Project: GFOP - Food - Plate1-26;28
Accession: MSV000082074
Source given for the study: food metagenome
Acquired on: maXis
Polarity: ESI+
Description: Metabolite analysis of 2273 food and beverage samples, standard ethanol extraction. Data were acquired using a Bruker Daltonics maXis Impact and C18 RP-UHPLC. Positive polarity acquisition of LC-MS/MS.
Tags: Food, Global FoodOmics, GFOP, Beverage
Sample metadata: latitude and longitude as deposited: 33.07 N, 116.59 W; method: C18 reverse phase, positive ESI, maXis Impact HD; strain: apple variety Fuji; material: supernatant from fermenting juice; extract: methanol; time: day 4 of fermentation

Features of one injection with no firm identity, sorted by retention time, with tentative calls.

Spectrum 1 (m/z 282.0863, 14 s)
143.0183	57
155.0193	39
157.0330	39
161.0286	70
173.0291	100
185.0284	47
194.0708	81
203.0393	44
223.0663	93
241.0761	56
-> Unassigned.

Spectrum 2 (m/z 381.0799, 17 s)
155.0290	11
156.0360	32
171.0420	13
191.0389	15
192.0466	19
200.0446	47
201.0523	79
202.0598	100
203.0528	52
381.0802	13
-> Reads as inorganic or metal-containing ion. A better scan would help confirm this.

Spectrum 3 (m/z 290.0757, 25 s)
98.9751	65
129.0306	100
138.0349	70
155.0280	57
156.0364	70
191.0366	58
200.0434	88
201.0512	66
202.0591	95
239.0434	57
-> No annotation.

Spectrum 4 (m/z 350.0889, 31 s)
85.0299	10
161.0281	9
168.0623	19
170.0269	43	C7H8NO2S+
177.0049	8
188.0368	100	C7H10NO3S+
189.0403	12
191.0402	8
201.0509	8
203.0510	12	C12H11OS+
-> Best ion formula, uncertain: C13H20NO8S+. A better scan would help confirm this.

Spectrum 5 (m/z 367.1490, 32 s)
144.0788	9
146.0594	35	C9H8NO+
188.0702	100	C11H10NO2+
189.0719	13
200.0430	8
203.0508	27
206.0441	10	C10H8NO4+
230.0812	44	C13H12NO3+
350.1216	7	C17H20NO7+
365.1044	14
-> [M+H]+ of C17H22N2O7; a weak lead is 1-beta-D-Glucopyranosyl-L-tryptophan, NC(Cc1cn(C2OC(CO)C(O)C(O)C2O)c2ccccc12)C(=O)O or something close to it.
Structure candidates for C17H22N2O7 [M+H]+, most likely first: 29% Tryptophan 2-C-mannoside, NC(Cc1c(C2OC(CO)C(O)C(O)C2O)[nH]c2ccccc12)C(=O)O; 9% 1-beta-D-Glucopyranosyl-L-tryptophan, NC(Cc1cn(C2OC(CO)C(O)C(O)C2O)c2ccccc12)C(=O)O; 4% NC(Cc1c[nH]c2ccccc12)C(=O)OC1C(O)OC(CO)C(O)C1O; 58% something else

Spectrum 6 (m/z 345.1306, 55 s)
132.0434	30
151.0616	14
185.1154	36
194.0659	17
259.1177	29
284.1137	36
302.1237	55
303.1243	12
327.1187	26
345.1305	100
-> Mass differences fit H2O to 327.1187, HNCO to 302.1237.

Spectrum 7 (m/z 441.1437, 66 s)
108.0441	38	C6H6NO+
122.0614	12
124.0864	58	C6H10N3+
145.0490	12	C6H9O4+
156.0109	27	C6H6NO2S+
186.0321	15	C6H8N3O2S+
204.0434	100
254.1020	48	C12H16NO5+
318.0646	22
441.1438	98	C18H25N4O7S+ precursor
-> [M+H]+ of C18H24N4O7S, probably Cc1cc(C)nc(NS(=O)(=O)c2ccc(NC3OC(CO)C(O)C(O)C3O)cc2)n1. Likely class: Benzene and substituted derivatives.
Structure candidates for C18H24N4O7S [M+H]+, most likely first: 76% Cc1cc(C)nc(NS(=O)(=O)c2ccc(NC3OC(CO)C(O)C(O)C3O)cc2)n1; 24% something else

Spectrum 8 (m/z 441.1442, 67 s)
108.0443	40	C6H6NO+
124.0865	52	C6H10N3+
145.0493	10	C6H9O4+
156.0113	24	C6H6NO2S+
186.0324	15
204.0430	100
254.1014	45	C12H16NO5+
318.0637	23	C12H16NO7S+
321.1005	11	C14H17N4O3S+
441.1439	95	C18H25N4O7S+ precursor
-> [M+H]+ of C18H24N4O7S, probably Cc1cc(C)nc(NS(=O)(=O)c2ccc(NC3OC(CO)C(O)C(O)C3O)cc2)n1. Likely class: Benzene and substituted derivatives.
Structure candidates for C18H24N4O7S [M+H]+, most likely first: 76% Cc1cc(C)nc(NS(=O)(=O)c2ccc(NC3OC(CO)C(O)C(O)C3O)cc2)n1; 24% something else

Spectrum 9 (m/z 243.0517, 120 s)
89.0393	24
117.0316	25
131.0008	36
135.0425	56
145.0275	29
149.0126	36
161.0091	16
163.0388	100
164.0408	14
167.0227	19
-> Likely calcium adduct ion: CaC7H13N3O4+.

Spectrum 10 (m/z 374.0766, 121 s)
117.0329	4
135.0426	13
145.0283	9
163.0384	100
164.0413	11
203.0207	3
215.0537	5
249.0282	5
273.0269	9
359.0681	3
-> Candidate ion formulas, none certain: C15H15F3N3O3S+ 0.90. If right, neutral C15H14F3N3O3S, [M+H]+.

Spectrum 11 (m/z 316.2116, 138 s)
81.0709	7
84.0807	7	C5H10N+
102.0911	100	C5H12NO+
115.0379	17	C5H7O3+
123.1167	38	C9H15+
128.1076	11	C7H14NO+
147.0422	14
149.0593	5	C9H9O2+
177.0090	7
316.2117	11	C16H30NO5+ precursor
-> C16H30NO5+; most likely C16H29NO5 as [M+H]+. No structure assigned. Likely class: Fatty Acyls.
Structure candidates for C16H29NO5 [M+H]+, most likely first: 21% COC(=O)CCC(=O)OCCN1C(C)(C)CC(O)CC1(C)C; 6% COC(=O)CCC(=O)OC1CC(C)(C)N(CCO)C(C)(C)C1 (in silico); 73% something else

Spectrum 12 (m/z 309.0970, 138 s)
91.0560	3
98.9748	3
119.0472	15
131.0011	8
147.0436	100	C9H7O2+
149.0111	18
165.0540	4
167.0212	15
191.0212	3
237.0316	5
-> Best ion formula, uncertain: C15H17O7+. Likely class: Cinnamic acids and derivatives.

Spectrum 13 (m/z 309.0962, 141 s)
100.9899	7
119.0490	26	C8H7O+
131.0011	32
146.9988	5
147.0431	100	C9H7O2+
148.0479	5
149.0120	29
167.0214	37
175.0269	6
239.0406	6
-> Best ion formula, uncertain: C15H17O7+. Likely class: Cinnamic acids and derivatives.

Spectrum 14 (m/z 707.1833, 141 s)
251.0690	2
269.0797	8	C16H13O4+
295.0596	100	C17H11O5+
296.0629	18
297.0659	5
313.0703	12	C17H13O6+
314.0732	4
395.1320	6	C19H23O9+
-> [M+H]+ of C32H34O18; best candidate, uncertain: O=C(OC1CC(O)(C(=O)O)CC(O)C1O)C1=Cc2cc(O)c(O)cc2C(c2ccc(O)c(O)c2)C1C(=O)OC1CC(O)(C(=O)O)CC(O)C1O. Likely class: Aryltetralin lignans.
Structure candidates for C32H34O18 [M+H]+, most likely first: 51% O=C(OC1CC(O)(C(=O)O)CC(O)C1O)C1=Cc2cc(O)c(O)cc2C(c2ccc(O)c(O)c2)C1C(=O)OC1CC(O)(C(=O)O)CC(O)C1O; 4% O=C(C=Cc1cc(O)c2c(c1)C(c1ccc(O)c(O)c1)C(C(=O)OC1CC(O)(C(=O)O)CC(O)C1O)O2)OC1CC(O)(C(=O)O)CC(O)C1O; 4% O=C(C=Cc1ccc(O)c2c1C(C(=O)OC1CC(O)(C(=O)O)CC(O)C1O)C(c1ccc(O)c(O)c1)O2)OC1CC(O)(C(=O)O)CC(O)C1O; 3% O=C(C=Cc1cc(O)c2c(c1)C(C(=O)OC1CC(O)(C(=O)O)CC(O)C1O)C(c1ccc(O)c(O)c1)O2)OC1CC(O)(C(=O)O)CC(O)C1O; 38% something else

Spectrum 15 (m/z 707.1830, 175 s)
295.0594	14	C17H11O5+
296.0625	2
297.0735	2
323.0545	100	C18H11O6+
324.0581	20
325.0605	3
-> Best ion formula, uncertain: C32H35O18+.

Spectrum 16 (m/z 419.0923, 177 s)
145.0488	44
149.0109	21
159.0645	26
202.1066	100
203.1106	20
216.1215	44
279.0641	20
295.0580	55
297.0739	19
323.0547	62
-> No confident match or formula.

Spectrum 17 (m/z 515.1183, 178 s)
189.1270	6	C13H17O+
207.1384	15
249.0530	8	C16H9O3+
277.0489	11	C17H9O4+
279.0628	6
295.0604	64
296.0641	14
305.0446	10
323.0547	100	C18H11O6+
324.0584	22
-> C25H23O12+; most likely C25H22O12 as [M+H]+. No structure assigned.

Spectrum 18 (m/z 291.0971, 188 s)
130.0646	69	C9H8N+
132.0805	33	C9H10N+
142.0645	13	C10H8N+
146.0595	28	C9H8NO+
157.0757	11	C10H9N2+
159.0912	100	C10H11N2+
170.0595	36	C11H8NO+
185.0703	57	C11H9N2O+
188.0695	30	C11H10NO2+
227.0805	23	C13H11N2O2+
-> [M+H]+ of C14H14N2O5; best candidate, uncertain: Malonyltryptophan, O=C(O)CC(=O)NC(Cc1c[nH]c2ccccc12)C(=O)O. Likely class: Carboxylic acids and derivatives.
Structure candidates for C14H14N2O5 [M+H]+, most likely first: 67% Malonyltryptophan, O=C(O)CC(=O)NC(Cc1c[nH]c2ccccc12)C(=O)O; 33% something else

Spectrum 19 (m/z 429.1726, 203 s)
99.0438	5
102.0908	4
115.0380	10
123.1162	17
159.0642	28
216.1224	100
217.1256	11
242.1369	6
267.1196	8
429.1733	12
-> Composition C18H30NaO10+; not identified further. A better scan would help confirm this. Much of the strong signal is not assigned to this ion.

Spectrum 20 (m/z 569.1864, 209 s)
97.0284	7	C5H5O2+
107.0489	90	C7H7O+
115.0392	12	C5H7O3+
133.0490	20	C5H9O4+
149.0593	11	C9H9O2+
169.0495	37	C8H9O4+
211.0606	7
275.0907	100	C15H15O5+
276.0935	15
317.0987	11
-> C26H33O14+; most likely C26H32O14 as [M+H]+. No structure assigned.
Structure candidates for C26H32O14 [M+H]+, most likely first: 30% O=C(CCc1ccc(O)cc1)c1c(O)cc(O)cc1OC1OC(COC2OCC(O)C(O)C2O)C(O)C(O)C1O; 4% Phloretin xylosyl-galactoside, O=C(CCc1ccc(O)cc1)c1c(O)cc(O)cc1OC1OC(CO)C(O)C(O)C1OC1OC(CO)C(O)C1O; 66% something else

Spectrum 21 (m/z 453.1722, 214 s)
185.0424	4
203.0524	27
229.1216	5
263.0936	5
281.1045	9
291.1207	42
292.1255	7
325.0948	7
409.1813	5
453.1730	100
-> C20H30NaO10+; most likely C20H30O10 as [M+Na]+. No structure assigned.

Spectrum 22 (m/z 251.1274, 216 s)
91.0546	9	C7H7+
105.0691	17	C8H9+
107.0484	10	C7H7O+
131.0849	10	C10H11+
145.1015	40	C11H13+
148.0876	11	C10H12O+•
159.1167	10	C12H15+
163.1110	100	C11H15O+
164.1138	10
173.0952	10	C12H13O+
-> C14H19O4+; most likely C14H18O4 as [M+H]+. No structure assigned.

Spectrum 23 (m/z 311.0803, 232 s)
92.0495	20	C6H6N+
108.0440	37	C6H6NO+
154.0606	10	C6H8N3O2+
155.0681	8
156.0108	40	C6H6NO2S+
156.0762	100	C6H10N3O2+
173.0578	7
218.0225	8	C6H8N3O4S+
245.1026	12	C12H13N4O2+
311.0804	17	C12H15N4O4S+ precursor
-> [M+H]+ of C12H14N4O4S, probably Sulfadimethoxine, COc1cc(NS(=O)(=O)c2ccc(N)cc2)nc(OC)n1. Likely class: Benzene and substituted derivatives.
Structure candidates for C12H14N4O4S [M+H]+, most likely first: 79% Sulfadimethoxine, COc1cc(NS(=O)(=O)c2ccc(N)cc2)nc(OC)n1; 9% sulphamoprine, COc1cc(OC)nc(NS(=O)(=O)c2ccc(N)cc2)n1; 5% Sulfadoxine, COc1ncnc(NS(=O)(=O)c2ccc(N)cc2)c1OC; 7% something else

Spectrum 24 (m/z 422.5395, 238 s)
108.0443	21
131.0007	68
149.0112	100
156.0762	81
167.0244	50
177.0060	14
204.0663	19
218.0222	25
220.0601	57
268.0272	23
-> Low-mass fragments fit 156.0762 C6H10N3O2+, 108.0443 C6H6NO+.

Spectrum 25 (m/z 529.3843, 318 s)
123.1161	42	C9H15+
140.1429	65	C9H18N+
141.1460	9
212.1590	5
342.2638	40	C19H36NO4+
343.2688	9
482.3852	61
483.3866	21
484.3594	5
529.3850	100	C28H53N2O7+ precursor
-> Best ion formula, uncertain: C28H53N2O7+.

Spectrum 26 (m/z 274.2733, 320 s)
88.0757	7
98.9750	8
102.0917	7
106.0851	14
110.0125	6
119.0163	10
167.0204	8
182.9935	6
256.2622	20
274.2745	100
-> Composition C16H36NO2+; not identified further.

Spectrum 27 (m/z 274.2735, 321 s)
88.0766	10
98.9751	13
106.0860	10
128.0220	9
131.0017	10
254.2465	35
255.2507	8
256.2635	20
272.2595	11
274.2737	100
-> Composition C16H36NO2+; not identified further.

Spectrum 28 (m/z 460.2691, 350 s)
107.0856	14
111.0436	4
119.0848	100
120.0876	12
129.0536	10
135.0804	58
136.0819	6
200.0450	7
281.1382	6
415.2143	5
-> Low-mass fragments fit 135.0804 C9H11O+, 119.0848 C9H11+, 107.0856 C8H11+. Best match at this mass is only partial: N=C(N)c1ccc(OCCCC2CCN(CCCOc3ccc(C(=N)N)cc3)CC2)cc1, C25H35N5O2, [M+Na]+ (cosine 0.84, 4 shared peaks).

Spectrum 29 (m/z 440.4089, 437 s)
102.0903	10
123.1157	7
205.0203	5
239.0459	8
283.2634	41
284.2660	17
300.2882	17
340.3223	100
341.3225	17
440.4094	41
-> Composition C27H54NO3+; not identified further. A better scan would help confirm this.

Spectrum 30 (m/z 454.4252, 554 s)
121.1028	10
138.1276	58	C9H16N+
166.1221	42	C10H16NO+
184.1329	89	C10H18NO2+
203.0515	8
268.2985	18	C18H38N+
270.3146	100	C18H40N+
271.3176	23
408.4214	19
436.4156	30
-> [M+H]+ of C28H55NO3; a weak lead is 10-(octadecylamino)-10-oxodecanoic acid, CCCCCCCCCCCCCCCCCCNC(=O)CCCCCCCCC(=O)O or something close to it. Likely class: Fatty Acyls.
Structure candidates for C28H55NO3 [M+H]+, most likely first: 68% 10-(octadecylamino)-10-oxodecanoic acid, CCCCCCCCCCCCCCCCCCNC(=O)CCCCCCCCC(=O)O; 32% something else

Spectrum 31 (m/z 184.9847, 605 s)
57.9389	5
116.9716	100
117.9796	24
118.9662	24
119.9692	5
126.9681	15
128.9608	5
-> Reads as inorganic or metal-containing ion.

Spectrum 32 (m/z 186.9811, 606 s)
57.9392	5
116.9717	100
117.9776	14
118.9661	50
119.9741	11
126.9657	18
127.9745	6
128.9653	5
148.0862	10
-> Reads as inorganic or metal-containing ion.

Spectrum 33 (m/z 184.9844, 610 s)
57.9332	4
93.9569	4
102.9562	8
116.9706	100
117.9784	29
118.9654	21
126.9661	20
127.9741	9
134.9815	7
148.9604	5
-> Reads as inorganic or metal-containing ion.

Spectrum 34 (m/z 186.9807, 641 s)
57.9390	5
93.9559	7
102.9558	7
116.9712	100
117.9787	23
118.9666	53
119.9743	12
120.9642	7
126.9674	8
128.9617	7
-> Reads as inorganic or metal-containing ion.
